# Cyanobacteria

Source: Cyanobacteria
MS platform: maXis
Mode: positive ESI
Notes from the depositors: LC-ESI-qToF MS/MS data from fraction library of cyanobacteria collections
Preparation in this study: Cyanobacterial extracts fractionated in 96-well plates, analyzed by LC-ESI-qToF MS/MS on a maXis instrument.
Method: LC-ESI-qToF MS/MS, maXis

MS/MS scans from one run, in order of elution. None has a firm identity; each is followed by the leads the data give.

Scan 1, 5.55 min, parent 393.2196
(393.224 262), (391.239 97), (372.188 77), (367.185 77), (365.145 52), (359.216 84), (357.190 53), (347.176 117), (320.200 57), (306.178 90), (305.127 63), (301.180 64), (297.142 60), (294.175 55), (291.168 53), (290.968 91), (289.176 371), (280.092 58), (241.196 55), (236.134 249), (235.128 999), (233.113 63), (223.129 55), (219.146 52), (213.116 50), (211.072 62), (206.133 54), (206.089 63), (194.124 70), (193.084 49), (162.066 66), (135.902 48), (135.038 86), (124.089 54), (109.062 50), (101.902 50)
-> Tentative composition C23H34ClO3+. Another ion of the same compound would help confirm this. Some main peaks are unassigned, so the spectrum may be mixed.

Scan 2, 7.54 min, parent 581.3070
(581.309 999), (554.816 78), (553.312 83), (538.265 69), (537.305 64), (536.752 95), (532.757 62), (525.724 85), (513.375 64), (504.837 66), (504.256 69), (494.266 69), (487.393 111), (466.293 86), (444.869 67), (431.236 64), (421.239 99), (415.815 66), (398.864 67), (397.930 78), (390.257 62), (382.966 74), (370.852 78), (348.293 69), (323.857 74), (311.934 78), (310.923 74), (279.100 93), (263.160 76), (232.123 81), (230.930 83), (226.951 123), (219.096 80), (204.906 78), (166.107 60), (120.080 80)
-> Tentative composition C35H41N4O4+. A better scan would help confirm this.

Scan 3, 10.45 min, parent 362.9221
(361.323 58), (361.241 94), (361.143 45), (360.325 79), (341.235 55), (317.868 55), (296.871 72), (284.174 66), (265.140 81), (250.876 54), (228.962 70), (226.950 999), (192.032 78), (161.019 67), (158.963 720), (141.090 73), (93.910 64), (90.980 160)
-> Likely inorganic or metal-containing ion. Estimated probability 0.80.

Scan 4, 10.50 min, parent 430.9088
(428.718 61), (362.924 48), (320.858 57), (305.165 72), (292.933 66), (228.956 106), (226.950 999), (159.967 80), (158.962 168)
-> Likely inorganic or metal-containing ion. Estimated probability 0.80.

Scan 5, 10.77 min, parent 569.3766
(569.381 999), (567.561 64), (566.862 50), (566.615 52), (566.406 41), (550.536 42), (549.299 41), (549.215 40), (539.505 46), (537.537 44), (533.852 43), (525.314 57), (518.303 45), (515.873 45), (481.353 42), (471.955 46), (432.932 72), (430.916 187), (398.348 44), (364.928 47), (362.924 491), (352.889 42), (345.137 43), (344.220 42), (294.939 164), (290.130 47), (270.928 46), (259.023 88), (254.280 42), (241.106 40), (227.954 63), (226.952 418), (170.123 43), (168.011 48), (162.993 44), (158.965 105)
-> Tentative composition C33H54NaO6+. Another ion of the same compound would help confirm this. Some main peaks are unassigned, so the spectrum may be mixed.

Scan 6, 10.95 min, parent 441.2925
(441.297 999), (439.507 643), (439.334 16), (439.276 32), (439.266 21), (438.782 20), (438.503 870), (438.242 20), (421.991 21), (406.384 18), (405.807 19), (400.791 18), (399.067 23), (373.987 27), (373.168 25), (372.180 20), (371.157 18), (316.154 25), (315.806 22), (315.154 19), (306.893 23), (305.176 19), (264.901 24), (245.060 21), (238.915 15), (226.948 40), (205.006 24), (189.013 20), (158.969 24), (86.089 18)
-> Tentative composition C26H42NaO4+. Some main peaks are unassigned, so the spectrum may be mixed.

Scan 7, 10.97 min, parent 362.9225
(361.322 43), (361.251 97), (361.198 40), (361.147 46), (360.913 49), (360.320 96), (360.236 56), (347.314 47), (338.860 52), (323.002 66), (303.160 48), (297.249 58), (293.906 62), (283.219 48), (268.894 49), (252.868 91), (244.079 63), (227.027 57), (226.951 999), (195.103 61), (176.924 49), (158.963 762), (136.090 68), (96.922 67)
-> Likely inorganic or metal-containing ion. Estimated probability 0.80.

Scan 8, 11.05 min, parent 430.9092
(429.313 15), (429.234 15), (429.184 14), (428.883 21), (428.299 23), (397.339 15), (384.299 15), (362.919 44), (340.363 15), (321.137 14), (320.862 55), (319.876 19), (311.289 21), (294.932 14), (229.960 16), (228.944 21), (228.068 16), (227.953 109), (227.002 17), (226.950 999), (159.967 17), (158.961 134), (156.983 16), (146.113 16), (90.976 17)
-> Likely inorganic or metal-containing ion. Estimated probability 0.80.

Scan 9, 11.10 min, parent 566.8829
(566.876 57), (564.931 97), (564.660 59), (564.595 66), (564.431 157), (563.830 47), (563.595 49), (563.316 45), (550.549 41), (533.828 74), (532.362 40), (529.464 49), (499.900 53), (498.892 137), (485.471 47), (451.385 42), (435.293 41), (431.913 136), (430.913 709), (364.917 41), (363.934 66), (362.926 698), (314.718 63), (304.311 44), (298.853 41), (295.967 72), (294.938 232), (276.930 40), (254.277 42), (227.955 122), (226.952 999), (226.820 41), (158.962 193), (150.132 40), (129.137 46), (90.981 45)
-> Likely inorganic or metal-containing ion. Estimated probability 0.80.

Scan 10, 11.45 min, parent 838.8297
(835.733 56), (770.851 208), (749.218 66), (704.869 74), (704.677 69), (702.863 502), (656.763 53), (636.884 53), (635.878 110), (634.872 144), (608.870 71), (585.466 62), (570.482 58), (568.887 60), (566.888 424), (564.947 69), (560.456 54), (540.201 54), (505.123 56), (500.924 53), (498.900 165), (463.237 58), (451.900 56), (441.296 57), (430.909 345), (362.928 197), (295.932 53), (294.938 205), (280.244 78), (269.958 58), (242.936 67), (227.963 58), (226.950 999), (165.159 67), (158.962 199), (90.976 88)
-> Likely salt cluster ion: C12H8O20F6Na11+. A better scan would help confirm this. Estimated probability 0.60.

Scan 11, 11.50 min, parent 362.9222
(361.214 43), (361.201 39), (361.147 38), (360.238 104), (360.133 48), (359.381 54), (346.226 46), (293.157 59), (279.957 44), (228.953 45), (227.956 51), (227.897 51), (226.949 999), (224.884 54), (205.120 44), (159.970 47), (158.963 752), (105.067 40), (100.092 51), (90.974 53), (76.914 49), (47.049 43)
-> Likely inorganic or metal-containing ion. Estimated probability 0.80.

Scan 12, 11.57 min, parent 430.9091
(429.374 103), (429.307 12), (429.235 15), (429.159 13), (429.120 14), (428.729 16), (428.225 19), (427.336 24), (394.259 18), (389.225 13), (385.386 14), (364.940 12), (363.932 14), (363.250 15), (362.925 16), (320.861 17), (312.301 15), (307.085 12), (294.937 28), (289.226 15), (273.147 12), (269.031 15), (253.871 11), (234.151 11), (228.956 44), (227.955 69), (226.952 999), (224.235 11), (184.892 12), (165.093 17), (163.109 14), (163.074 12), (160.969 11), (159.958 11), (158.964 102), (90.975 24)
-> Likely inorganic or metal-containing ion. Estimated probability 0.80.

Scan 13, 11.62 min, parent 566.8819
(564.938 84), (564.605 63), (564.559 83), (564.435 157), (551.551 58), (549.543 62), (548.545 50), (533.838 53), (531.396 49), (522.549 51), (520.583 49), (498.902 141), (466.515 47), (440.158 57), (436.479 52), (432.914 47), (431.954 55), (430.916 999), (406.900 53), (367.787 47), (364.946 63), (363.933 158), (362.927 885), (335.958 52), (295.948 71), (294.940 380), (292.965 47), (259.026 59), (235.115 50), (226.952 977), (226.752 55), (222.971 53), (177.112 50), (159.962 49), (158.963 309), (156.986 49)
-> Likely inorganic or metal-containing ion. Estimated probability 0.80.

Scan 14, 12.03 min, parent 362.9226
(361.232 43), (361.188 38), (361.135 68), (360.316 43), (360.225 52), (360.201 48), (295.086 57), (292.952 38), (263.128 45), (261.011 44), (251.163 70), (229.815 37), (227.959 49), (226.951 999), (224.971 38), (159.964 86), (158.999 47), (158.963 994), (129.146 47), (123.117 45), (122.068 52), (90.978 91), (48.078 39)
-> Likely inorganic or metal-containing ion. Estimated probability 0.80.

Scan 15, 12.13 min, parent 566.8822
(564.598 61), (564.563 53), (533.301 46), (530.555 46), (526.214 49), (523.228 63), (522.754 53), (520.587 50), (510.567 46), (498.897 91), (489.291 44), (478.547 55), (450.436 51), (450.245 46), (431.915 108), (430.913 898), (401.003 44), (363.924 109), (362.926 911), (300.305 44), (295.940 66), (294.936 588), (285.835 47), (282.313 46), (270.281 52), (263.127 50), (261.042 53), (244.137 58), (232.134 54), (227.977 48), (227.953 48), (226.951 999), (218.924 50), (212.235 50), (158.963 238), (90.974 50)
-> Likely inorganic or metal-containing ion. Estimated probability 0.80.

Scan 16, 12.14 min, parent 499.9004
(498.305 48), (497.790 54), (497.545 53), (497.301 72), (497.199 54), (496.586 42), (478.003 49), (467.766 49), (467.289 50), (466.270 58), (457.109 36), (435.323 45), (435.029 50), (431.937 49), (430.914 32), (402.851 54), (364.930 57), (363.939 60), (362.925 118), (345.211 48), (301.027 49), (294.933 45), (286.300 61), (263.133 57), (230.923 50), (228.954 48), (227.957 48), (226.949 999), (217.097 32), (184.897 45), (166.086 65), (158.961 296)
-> Likely inorganic or metal-containing ion. A better scan would help confirm this. Estimated probability 0.77.
